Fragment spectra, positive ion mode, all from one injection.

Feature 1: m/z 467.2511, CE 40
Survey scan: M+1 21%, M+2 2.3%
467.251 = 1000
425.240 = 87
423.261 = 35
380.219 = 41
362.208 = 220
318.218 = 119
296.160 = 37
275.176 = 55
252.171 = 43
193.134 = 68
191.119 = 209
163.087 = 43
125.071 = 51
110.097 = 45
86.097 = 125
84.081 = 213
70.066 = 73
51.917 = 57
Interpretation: Precursor loses CO2 to 423.261. Ion formula probably C22H35N4O7+. Likely class: Carboxylic acids and derivatives. It comes off at 2.2 min.
Structure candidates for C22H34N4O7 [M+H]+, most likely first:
  11% CC(=O)NC(CCCCN=c1ccn(CCCCC(NC(C)=O)C(=O)O)c(C)c1O)C(=O)O
  89% not listed

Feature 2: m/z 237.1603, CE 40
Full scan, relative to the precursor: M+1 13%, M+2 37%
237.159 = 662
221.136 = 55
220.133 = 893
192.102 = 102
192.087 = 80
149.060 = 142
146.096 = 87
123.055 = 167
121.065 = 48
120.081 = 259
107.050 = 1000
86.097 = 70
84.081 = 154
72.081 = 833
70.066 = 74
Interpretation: Precursor loses NH3 to 220.133, C2H7N to 192.102. [M+H]+ of C13H20N2O2; best candidate, uncertain: N-(4-aminobutyl)-3-(4-hydroxyphenyl)propanimidic acid, NCCCCNC(=O)CCc1ccc(O)cc1. It comes off at 2.0 min.
Structure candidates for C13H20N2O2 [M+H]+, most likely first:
  61% N-(4-aminobutyl)-3-(4-hydroxyphenyl)propanimidic acid, NCCCCNC(=O)CCc1ccc(O)cc1
  4% N-(4-aminobutyl)-3-(2-hydroxyphenyl)propanamide, NCCCCNC(=O)CCc1ccccc1O
  35% not listed

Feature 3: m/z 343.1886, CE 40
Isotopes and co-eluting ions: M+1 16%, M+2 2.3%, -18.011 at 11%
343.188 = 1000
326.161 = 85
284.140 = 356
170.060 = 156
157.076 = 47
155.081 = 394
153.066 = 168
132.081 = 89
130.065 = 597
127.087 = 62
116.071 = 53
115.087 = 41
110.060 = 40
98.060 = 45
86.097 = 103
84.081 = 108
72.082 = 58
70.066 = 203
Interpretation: [M+H]+ of C17H22N6O2; a weak lead is NC(N)=NCCCC1NC(=O)C(Cc2c[nH]c3ccccc23)NC1=O or something close to it. It comes off at 2.2 min.
Structure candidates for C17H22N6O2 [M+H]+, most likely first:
  53% NC(N)=NCCCC1NC(=O)C(Cc2c[nH]c3ccccc23)NC1=O
  47% not listed

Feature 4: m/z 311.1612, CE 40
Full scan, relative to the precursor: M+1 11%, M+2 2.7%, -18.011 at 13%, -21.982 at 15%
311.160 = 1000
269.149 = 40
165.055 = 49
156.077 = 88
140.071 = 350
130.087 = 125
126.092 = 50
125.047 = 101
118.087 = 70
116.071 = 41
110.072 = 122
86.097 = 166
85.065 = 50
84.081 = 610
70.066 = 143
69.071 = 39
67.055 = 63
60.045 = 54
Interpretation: Ion C15H23N2O5+, likely [M+H]+ of C15H22N2O5; structure open. It comes off at 2.1 min.

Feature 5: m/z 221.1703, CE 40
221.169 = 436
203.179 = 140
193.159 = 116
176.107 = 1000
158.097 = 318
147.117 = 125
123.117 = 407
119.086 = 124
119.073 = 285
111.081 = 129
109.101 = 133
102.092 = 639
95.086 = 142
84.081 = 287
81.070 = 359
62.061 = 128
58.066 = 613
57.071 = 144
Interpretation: Low-mass fragments fit 102.092 C5H12NO+, 62.061 C2H8NO+, 58.066 C3H8N+, 57.071 C4H9+. No confident formula. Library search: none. The spectrum may be mixed. It comes off at 2.1 min.

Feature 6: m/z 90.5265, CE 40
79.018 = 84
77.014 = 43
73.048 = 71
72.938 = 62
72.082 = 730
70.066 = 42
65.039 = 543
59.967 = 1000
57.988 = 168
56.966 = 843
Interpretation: No confident formula. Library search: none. The spectrum may be mixed. It comes off at 2.3 min.

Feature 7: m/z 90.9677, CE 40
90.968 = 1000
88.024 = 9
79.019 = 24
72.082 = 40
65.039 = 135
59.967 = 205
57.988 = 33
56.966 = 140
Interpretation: No confident formula. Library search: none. The spectrum may be mixed. It comes off at 2.3 min.

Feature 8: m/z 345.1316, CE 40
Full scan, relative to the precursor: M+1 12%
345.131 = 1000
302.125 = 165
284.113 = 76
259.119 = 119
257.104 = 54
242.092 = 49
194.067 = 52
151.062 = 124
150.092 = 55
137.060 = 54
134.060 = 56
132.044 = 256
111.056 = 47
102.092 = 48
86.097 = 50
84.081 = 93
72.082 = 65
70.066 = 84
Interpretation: Low-mass fragments fit 102.092 C5H12NO+, 86.097 C5H12N+, 84.081 C5H10N+, 72.082 C4H10N+, 70.066 C4H8N+. No confident formula. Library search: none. It comes off at 2.1 min.

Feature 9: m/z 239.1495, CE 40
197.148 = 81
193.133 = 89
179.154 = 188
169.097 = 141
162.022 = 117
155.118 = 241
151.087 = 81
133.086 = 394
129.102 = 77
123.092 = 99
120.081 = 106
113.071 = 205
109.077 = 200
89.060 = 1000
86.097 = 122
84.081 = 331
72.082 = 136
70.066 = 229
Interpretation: Low-mass fragments fit 113.071 C5H9N2O+, 109.077 C6H9N2+, 89.060 C4H9O2+, 84.081 C5H10N+, 70.066 C4H8N+. No confident formula. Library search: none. The spectrum may be mixed. It comes off at 2.1 min.

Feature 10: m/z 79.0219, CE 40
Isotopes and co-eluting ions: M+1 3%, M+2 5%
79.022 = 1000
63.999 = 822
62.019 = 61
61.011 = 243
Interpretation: Precursor loses H2O to 61.011. Ion formula probably C2H7OS+. It comes off at 2.3 min.
Structure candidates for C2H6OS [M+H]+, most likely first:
  27% Dimethyl sulfoxide, C[S+](C)[O-]
  4% 2-Mercaptoethanol, OCCS
  69% not listed

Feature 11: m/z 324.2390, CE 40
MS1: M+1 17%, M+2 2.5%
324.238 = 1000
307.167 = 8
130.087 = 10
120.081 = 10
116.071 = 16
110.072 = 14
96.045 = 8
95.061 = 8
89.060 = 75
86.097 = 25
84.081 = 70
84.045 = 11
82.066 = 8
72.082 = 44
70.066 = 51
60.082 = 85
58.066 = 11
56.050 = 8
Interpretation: Low-mass fragments fit 89.060 C4H9O2+, 84.081 C5H10N+, 72.082 C4H10N+, 70.066 C4H8N+, 60.082 C3H10N+. Tentative formulas, best first: C15H34NO6+ 0.63. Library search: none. It comes off at 2.0 min.

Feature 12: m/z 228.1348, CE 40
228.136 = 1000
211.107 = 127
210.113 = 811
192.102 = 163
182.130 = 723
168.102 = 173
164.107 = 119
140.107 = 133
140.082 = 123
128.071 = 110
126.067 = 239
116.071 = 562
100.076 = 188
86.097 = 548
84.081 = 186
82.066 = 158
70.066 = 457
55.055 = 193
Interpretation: Precursor loses CH2O2 to 182.130. Ion C10H18N3O3+, likely [M+H]+ of C10H17N3O3; structure open. This scan alone may not settle the call. The spectrum may be mixed. It comes off at 2.3 min.
Structure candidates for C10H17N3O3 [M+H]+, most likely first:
  15% CCC(C)C(NC(=O)C=CC(=N)N)C(=O)O (in silico)
  85% not listed

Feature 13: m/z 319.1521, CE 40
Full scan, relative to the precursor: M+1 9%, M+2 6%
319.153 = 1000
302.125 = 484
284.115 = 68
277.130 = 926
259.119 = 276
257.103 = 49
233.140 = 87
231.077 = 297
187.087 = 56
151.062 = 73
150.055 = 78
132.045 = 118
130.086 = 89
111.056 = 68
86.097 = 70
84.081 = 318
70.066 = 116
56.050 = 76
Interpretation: Low-mass fragments fit 111.056 C5H7N2O+, 86.097 C5H12N+, 84.081 C5H10N+, 70.066 C4H8N+, 56.050 C3H6N+. Tentative formulas, best first: C14H19N6O3+ 0.86. Top candidate: [M+H]+ of C14H18N6O3. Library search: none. It comes off at 2.3 min.

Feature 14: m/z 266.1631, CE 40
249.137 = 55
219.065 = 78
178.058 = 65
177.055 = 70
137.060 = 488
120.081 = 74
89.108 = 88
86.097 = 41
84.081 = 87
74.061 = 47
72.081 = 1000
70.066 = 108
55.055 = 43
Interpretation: Low-mass fragments fit 120.081 C8H10N+, 89.108 C4H13N2+, 84.081 C5H10N+, 72.081 C4H10N+, 70.066 C4H8N+. No confident formula. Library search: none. It comes off at 2.3 min.

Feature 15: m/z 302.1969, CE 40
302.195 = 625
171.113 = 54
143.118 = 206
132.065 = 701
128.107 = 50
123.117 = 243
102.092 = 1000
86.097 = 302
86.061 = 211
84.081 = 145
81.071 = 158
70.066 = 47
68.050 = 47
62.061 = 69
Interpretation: Low-mass fragments fit 132.065 C5H10NO3+, 123.117 C9H15+, 102.092 C5H12NO+, 86.097 C5H12N+, 86.061 C4H8NO+. Tentative formulas, best first: C15H28NO5+ 0.70. Top candidate: [M+H]+ of C15H27NO5. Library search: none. The spectrum may be mixed. It comes off at 2.0 min.

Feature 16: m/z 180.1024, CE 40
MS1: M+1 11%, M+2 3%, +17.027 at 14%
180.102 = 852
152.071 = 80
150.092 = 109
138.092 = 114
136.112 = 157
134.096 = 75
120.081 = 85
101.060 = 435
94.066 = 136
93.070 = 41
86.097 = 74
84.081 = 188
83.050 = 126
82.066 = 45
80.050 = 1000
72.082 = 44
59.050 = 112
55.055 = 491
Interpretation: Precursor loses CH2O to 150.092, C2H2O to 138.092, CO2 to 136.112. [M]+ of C10H14NO2; best candidate, uncertain: carboxybutylpyridinium, O=C(O)CCCC[n+]1ccccc1. It comes off at 2.1 min.
Structure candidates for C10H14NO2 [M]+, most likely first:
  65% carboxybutylpyridinium, O=C(O)CCCC[n+]1ccccc1
  35% not listed

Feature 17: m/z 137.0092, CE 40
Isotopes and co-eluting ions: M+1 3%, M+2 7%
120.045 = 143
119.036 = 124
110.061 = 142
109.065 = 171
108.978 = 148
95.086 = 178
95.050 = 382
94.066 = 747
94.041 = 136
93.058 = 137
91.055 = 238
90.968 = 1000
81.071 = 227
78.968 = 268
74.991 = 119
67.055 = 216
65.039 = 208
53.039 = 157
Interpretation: Precursor loses C2H4 to 108.978, C2H6O to 90.968. No confident formula. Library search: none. It comes off at 2.2 min.

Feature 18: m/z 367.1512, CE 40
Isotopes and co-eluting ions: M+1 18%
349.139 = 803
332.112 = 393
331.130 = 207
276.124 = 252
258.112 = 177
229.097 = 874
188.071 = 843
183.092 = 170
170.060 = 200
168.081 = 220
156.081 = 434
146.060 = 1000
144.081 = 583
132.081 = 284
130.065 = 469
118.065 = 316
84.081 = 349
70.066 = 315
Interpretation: Precursor loses 2 H2O to 331.130. [M+H]+ of C17H22N2O7; best candidate, uncertain: 1-beta-D-Glucopyranosyl-L-tryptophan, NC(Cc1cn(C2OC(CO)C(O)C(O)C2O)c2ccccc12)C(=O)O. It comes off at 2.2 min.
Structure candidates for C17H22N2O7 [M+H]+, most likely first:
  68% 1-beta-D-Glucopyranosyl-L-tryptophan, NC(Cc1cn(C2OC(CO)C(O)C(O)C2O)c2ccccc12)C(=O)O
  9% Tryptophan 2-C-mannoside, NC(Cc1c(C2OC(CO)C(O)C(O)C2O)[nH]c2ccccc12)C(=O)O
  23% not listed

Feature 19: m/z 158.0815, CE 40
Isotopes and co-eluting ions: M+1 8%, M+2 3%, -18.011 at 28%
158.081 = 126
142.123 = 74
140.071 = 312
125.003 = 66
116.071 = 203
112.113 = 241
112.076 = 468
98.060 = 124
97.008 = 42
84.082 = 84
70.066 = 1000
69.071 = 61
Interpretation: Precursor loses H2O to 140.071, C2H2O to 116.071, CH2O2 to 112.076, C2H4O2 to 98.060. Likely N-acetylproline, CC(=O)N1CCCC1C(=O)O (C7H11NO3, [M+H]+). Likely class: Carboxylic acids and derivatives. It comes off at 2.0 min.
Structure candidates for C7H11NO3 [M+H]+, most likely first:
  81% N-acetylproline, CC(=O)N1CCCC1C(=O)O
  19% not listed

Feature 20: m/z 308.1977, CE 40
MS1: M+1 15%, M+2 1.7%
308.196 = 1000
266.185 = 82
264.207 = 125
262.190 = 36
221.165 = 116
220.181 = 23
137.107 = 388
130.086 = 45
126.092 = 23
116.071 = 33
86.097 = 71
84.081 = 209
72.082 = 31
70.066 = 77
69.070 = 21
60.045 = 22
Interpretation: Ion formula probably C16H26N3O3+. It comes off at 2.2 min.

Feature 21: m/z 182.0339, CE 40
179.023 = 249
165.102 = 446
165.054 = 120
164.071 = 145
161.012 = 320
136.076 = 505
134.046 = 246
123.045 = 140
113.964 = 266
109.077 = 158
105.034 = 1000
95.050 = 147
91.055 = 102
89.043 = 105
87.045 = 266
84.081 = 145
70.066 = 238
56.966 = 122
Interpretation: No confident formula. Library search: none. The spectrum may be mixed. It comes off at 2.2 min.

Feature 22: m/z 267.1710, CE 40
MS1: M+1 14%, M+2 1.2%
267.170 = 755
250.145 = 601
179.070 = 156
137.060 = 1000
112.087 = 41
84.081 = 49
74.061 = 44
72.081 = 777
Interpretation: Precursor loses NH3 to 250.145. Likely COc1cc(CCC(=O)NCCCCN)ccc1O (C14H22N2O3, [M+H]+). It comes off at 2.2 min.
Structure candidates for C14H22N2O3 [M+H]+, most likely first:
  76% COc1cc(CCC(=O)NCCCCN)ccc1O
  24% not listed

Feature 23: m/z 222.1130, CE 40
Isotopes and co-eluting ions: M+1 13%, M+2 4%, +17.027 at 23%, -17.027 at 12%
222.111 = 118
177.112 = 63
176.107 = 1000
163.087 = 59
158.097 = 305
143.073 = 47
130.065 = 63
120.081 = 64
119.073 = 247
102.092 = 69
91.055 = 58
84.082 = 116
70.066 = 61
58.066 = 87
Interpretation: Precursor loses CH2O2 to 176.107, CH2O2 + H2O to 158.097. [M+H]+ of C12H15NO3; best candidate, uncertain: 2-(2-oxopropylamino)-3-phenylpropanoic acid, CC(=O)CNC(Cc1ccccc1)C(=O)O. It comes off at 2.1 min.
Structure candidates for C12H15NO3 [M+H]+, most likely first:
  61% 2-(2-oxopropylamino)-3-phenylpropanoic acid, CC(=O)CNC(Cc1ccccc1)C(=O)O
  39% not listed

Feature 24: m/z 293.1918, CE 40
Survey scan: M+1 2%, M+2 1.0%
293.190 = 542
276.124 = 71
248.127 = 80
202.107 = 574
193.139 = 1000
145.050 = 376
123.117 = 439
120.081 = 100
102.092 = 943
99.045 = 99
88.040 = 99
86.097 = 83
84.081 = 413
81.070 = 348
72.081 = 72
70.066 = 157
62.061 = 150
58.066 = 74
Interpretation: Low-mass fragments fit 123.117 C9H15+, 102.092 C5H12NO+, 84.081 C5H10N+, 81.070 C6H9+, 70.066 C4H8N+. No confident formula. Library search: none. It comes off at 2.3 min.

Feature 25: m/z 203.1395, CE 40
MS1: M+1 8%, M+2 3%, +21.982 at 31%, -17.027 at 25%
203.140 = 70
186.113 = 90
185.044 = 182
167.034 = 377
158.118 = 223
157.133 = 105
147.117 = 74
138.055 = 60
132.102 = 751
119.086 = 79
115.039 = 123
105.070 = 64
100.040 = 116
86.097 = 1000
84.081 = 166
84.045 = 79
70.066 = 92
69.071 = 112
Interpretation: Precursor loses CH3NO to 158.118. Ion C9H19N2O3+, likely [M+H]+ of C9H18N2O3; structure open. It comes off at 2.1 min.
Structure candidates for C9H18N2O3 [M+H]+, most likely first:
  7% Ala-Leu, CC(C)CC(NC(=O)C(C)N)C(=O)O
  5% 2-(3-aminopropanoylamino)-3-methylpentanoic acid, CCC(C)C(NC(=O)CCN)C(=O)O
  4% Ala-Ile, CCC(C)C(NC(=O)C(C)N)C(=O)O
  84% not listed

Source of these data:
Sample origin: Mus musculus
Acquired on: ABI Sciex 5600 TripleTOF
Treatment: ovariectomy plus saline injection
Material: Feces
Run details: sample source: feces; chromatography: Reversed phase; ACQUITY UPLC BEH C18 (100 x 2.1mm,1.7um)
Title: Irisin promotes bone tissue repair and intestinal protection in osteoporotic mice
